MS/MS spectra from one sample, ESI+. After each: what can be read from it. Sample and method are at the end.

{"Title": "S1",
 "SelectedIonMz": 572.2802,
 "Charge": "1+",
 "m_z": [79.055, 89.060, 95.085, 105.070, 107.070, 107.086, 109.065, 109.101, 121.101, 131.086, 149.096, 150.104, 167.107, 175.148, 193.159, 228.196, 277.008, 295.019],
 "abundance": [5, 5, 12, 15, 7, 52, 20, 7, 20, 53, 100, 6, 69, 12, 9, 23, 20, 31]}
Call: By mass alone: 149.096 C10H13O+, 131.086 C10H11+, 109.101 C8H13+, 109.065 C7H9O+, 107.086 C8H11+, 107.070 C4H11O3+, 105.070 C8H9+, 95.085 C7H11+, 89.060 C4H9O2+, 79.055 C6H7+. No confident formula. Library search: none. Retention time: 432 s.

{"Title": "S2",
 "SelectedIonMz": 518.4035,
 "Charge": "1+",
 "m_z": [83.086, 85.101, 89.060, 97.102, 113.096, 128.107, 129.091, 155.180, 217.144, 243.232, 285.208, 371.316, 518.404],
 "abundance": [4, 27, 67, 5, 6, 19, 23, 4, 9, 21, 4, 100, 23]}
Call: C28H56NO7+; most likely C28H52O7 as [M+NH4]+. No structure assigned. Estimated probability 0.85. Retention time: 470 s.
Annotated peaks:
m/z 518.404 precursor
m/z 371.316 C22H43O4+
m/z 243.232 C15H31O2+
m/z 217.144 C11H21O4+
m/z 155.180 C11H23+
m/z 129.091 C7H13O2+
m/z 113.096 C7H13O+
m/z 97.102 C7H13+
m/z 85.101 C6H13+
m/z 83.086 C6H11+

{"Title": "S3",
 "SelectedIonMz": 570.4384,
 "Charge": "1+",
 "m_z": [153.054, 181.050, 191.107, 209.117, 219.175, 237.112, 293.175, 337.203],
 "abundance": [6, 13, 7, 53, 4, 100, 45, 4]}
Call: Formula candidates: C32H60NO7+ 0.20. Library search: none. Retention time: 429 s.

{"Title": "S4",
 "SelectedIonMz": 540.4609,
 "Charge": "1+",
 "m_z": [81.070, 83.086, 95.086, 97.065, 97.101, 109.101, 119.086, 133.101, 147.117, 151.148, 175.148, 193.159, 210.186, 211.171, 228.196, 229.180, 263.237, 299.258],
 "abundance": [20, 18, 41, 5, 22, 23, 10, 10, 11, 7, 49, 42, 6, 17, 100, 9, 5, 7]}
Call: Ion formula probably C32H62NO5+. Estimated probability 0.76. Retention time: 483 s.
Annotated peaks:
m/z 299.258 C18H35O3+
m/z 263.237 C18H31O+
m/z 229.180 C13H25O3+
m/z 228.196 C13H26NO2+
m/z 210.186 C13H24NO+
m/z 193.159 C13H21O+
m/z 175.148 C13H19+
m/z 151.148 C11H19+
m/z 147.117 C11H15+
m/z 133.101 C10H13+
m/z 119.086 C9H11+
m/z 109.101 C8H13+
m/z 97.101 C7H13+
m/z 97.065 C6H9O+
m/z 95.086 C7H11+
m/z 83.086 C6H11+
m/z 81.070 C6H9+

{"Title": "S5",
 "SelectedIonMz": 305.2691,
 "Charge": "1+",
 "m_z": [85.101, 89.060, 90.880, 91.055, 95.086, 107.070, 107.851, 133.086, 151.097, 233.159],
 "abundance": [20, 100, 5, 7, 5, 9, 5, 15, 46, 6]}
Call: Tentatively 2-[2-(2-undecoxyethoxy)ethoxy]ethanol, CCCCCCCCCCCOCCOCCOCCO or a related isomer (C17H36O4, [M+H]+). Likely class: Organooxygen compounds. Estimated probability 0.52. Retention time: 462 s.
Possible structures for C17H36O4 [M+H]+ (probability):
2-[2-(2-undecoxyethoxy)ethoxy]ethanol, CCCCCCCCCCCOCCOCCOCCO 0.36
2-[2-[2-(8-methyldecoxy)ethoxy]ethoxy]ethanol, CCC(C)CCCCCCCOCCOCCOCCO 0.04
2-[2-[2-(2-methyldecoxy)ethoxy]ethoxy]ethanol, CCCCCCCCC(C)COCCOCCOCCO 0.03
something else 0.57
Annotated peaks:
m/z 151.097 C6H15O4+
m/z 107.070 C4H11O3+
m/z 95.086 C7H11+
m/z 91.055 C7H7+
m/z 85.101 C6H13+

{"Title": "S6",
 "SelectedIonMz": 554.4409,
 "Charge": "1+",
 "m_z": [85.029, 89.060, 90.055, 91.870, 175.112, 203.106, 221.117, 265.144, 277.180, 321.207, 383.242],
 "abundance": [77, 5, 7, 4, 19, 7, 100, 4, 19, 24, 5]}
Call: C32H60NO6+; most likely C32H56O6 as [M+NH4]+. No structure assigned. Estimated probability 0.75. Retention time: 433 s.
Annotated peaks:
m/z 383.242 C21H35O6+
m/z 277.180 C17H25O3+
m/z 265.144 C15H21O4+
m/z 221.117 C13H17O3+
m/z 203.106 C13H15O2+
m/z 175.112 C12H15O+
m/z 85.029 C4H5O2+

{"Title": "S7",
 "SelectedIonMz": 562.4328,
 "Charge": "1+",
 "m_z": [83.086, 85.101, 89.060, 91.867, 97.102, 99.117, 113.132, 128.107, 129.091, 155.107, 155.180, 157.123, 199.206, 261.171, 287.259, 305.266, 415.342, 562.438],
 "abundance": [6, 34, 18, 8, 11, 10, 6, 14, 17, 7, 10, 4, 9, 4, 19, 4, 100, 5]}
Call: C30H60NO8+; most likely C30H56O8 as [M+NH4]+. No structure assigned. Estimated probability 0.74. Retention time: 466 s.
Annotated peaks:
m/z 562.438 precursor
m/z 415.342 C24H47O5+
m/z 287.259 C17H35O3+
m/z 261.171 C13H25O5+
m/z 199.206 C13H27O+
m/z 157.123 C9H17O2+
m/z 155.180 C11H23+
m/z 155.107 C9H15O2+
m/z 129.091 C7H13O2+
m/z 113.132 C8H17+
m/z 99.117 C7H15+
m/z 97.102 C7H13+
m/z 85.101 C6H13+
m/z 83.086 C6H11+

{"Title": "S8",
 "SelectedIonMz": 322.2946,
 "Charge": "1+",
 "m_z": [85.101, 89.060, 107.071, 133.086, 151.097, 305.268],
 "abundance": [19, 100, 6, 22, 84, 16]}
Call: Tentatively 2-[2-(2-undecoxyethoxy)ethoxy]ethanol, CCCCCCCCCCCOCCOCCOCCO or a related isomer (C17H36O4, [M+NH4]+). Likely class: Organooxygen compounds. Estimated probability 0.69. Retention time: 440 s.
Possible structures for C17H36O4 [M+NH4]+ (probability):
2-[2-(2-undecoxyethoxy)ethoxy]ethanol, CCCCCCCCCCCOCCOCCOCCO 0.69
2-[2-[2-(9-methyldecoxy)ethoxy]ethoxy]ethanol, CC(C)CCCCCCCCOCCOCCOCCO 0.07
something else 0.24
Annotated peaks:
m/z 305.268 C17H37O4+ (loss of NH3)
m/z 151.097 C6H15O4+
m/z 107.071 C4H11O3+
m/z 85.101 C6H13+

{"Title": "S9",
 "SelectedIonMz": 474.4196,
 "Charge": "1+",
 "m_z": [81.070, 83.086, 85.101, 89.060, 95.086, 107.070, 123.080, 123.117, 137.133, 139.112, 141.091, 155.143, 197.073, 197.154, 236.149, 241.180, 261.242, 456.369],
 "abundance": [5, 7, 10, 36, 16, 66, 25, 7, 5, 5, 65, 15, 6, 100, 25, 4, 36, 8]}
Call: By mass alone: 155.143 C10H19O+, 141.091 C8H13O2+, 139.112 C9H15O+, 137.133 C10H17+, 123.117 C9H15+, 107.070 C4H11O3+, 95.086 C7H11+, 89.060 C4H9O2+, 85.101 C6H13+, 83.086 C6H11+, 81.070 C6H9+. No confident formula. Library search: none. Retention time: 430 s.

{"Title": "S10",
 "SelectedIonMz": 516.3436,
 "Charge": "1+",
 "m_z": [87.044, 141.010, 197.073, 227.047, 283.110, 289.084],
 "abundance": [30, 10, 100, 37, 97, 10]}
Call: Ion formula probably C28H51ClNO5+. Estimated probability 0.64. Retention time: 428 s.
Possible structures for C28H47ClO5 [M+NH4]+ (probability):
CCCCCCCCCCCOCCOCCOC(=O)CCc1cc(Cl)c(O)c(C(C)(C)C)c1 (in silico) 0.12
something else 0.88
Annotated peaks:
m/z 289.084 C13H18ClO5+
m/z 283.110 C15H20ClO3+
m/z 227.047 C11H12ClO3+
m/z 197.073 C11H14ClO+
m/z 141.010 C7H6ClO+
m/z 87.044 C4H7O2+

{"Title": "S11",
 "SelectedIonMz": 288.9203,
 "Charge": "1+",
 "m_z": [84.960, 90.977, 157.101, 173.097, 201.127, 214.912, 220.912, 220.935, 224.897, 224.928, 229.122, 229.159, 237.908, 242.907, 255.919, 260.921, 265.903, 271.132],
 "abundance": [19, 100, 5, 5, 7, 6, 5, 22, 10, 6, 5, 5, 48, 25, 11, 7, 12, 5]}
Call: Reads as inorganic or metal-containing ion. Estimated probability 0.80. Retention time: 493 s.

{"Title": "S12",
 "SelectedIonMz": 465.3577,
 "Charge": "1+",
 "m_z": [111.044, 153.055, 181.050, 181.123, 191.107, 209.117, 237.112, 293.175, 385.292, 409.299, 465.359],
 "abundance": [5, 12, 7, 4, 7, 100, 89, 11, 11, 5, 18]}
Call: Formula candidates: C28H49O5+ 0.89. If right, neutral C28H48O5, [M+H]+. If C28H49O5+: assigned ions: 293.175 C17H25O4+, 237.112 C13H17O4+, 209.117 C12H17O3+, 191.107 C12H15O2+, 181.123 C11H17O2+, 181.050 C9H9O4+, 153.055 C8H9O3+, 111.044 C6H7O2+. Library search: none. Retention time: 431 s.

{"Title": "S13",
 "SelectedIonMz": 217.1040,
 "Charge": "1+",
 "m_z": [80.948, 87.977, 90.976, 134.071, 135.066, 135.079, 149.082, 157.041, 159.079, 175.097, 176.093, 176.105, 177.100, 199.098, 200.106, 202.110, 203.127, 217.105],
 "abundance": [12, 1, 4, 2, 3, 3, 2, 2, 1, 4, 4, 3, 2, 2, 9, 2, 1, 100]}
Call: By mass alone: 135.066 C6H7N4+, 134.071 C7H8N3+. No confident formula. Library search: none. Retention time: 464 s.

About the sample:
Source given for the study: environmental samples
Instrument: Q Exactive
Preparation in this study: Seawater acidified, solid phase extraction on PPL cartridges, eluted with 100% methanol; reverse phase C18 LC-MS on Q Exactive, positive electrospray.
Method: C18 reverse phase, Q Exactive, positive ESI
Extract: solid phase extraction (PPL), methanol
Material: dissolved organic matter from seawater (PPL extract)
Data set: Lab ETNP 2017 and 2018
Accession: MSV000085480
